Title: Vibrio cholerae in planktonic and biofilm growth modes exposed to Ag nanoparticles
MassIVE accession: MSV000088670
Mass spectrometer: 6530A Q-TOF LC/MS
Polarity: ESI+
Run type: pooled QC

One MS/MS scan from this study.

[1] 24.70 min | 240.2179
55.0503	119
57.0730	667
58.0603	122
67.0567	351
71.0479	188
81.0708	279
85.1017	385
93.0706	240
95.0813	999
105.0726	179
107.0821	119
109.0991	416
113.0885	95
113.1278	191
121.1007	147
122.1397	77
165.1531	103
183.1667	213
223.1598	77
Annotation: No confident formula. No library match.
